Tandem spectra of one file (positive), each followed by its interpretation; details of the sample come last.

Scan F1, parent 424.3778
tall [>20%]: 58.0659; 60.0451; 99.0444 [C5H7O2+]; 127.0753 [C7H11O2+]; 298.3109 [C19H40NO+]; 352.3933 [C24H50N+ (loss of C2O3)]; 424.3768 [C26H50NO3+ (precursor)]
medium [5-20%]: 71.0863 [C5H11+]; 81.0703 [C6H9+]; 85.1014 [C6H13+]; 109.0650 [C7H9O+]; 406.4408
short [<5%]: 57.0706 [C4H9+]; 69.0703 [C5H9+]; 71.0497 [C4H7O+]; 89.0599; 90.9770; 282.3137
Result: Tentative composition C26H50NO3+. Another ion of the same compound would help confirm this. Elutes at 8.7 min.

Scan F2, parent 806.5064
tall [>20%]: 152.0064 [C3H3N3NaO3+]; 219.1739 [C15H23O+]; 241.1556 [C12H21N2O3+]; 370.1732 [C18H25N3NaO4+]; 806.5062 [C48H69N3NaO6+ (precursor)]
medium [5-20%]: 184.0732 [C10H11NNaO+]; 203.1428 [C14H19O+]; 220.1770; 588.3419 [C33H47N3NaO5+]
short [<5%]: 221.1811; 371.1768
Result: Tentatively Irganox 3114, CC(C)(C)c1cc(Cn2c(=O)n(Cc3cc(C(C)(C)C)c(O)c(C(C)(C)C)c3)c(=O)n(Cc3cc(C(C)(C)C)c(O)c(C(C)(C)C)c3)c2=O)cc(C(C)(C)C)c1O (C48H69N3O6, [M+Na]+). Likely class: Benzene and substituted derivatives. Elutes at 8.7 min.
Ranked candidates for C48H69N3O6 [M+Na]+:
Irganox 3114, CC(C)(C)c1cc(Cn2c(=O)n(Cc3cc(C(C)(C)C)c(O)c(C(C)(C)C)c3)c(=O)n(Cc3cc(C(C)(C)C)c(O)c(C(C)(C)C)c3)c2=O)cc(C(C)(C)C)c1O, p=69%
other, p=31%

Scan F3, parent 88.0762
tall [>20%]: 70.0658 [C4H8N+ (loss of H2O)]; 88.0761 [C4H10NO+ (precursor)]
medium [5-20%]: 72.0450 [C3H6NO+ (loss of CH4)]
short [<5%]: 68.0500; 71.0496; 72.0814; 72.9986
Result: C4H10NO+; most likely C4H9NO as [M+H]+. No structure assigned. Elutes at 8.7 min.

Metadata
Organism or sample type: Homo sapiens
Mass spectrometer: Q-Exactive MS
Study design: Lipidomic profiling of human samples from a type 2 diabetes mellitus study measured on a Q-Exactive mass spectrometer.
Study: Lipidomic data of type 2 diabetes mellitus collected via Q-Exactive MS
Tags: metabolomics
Accession: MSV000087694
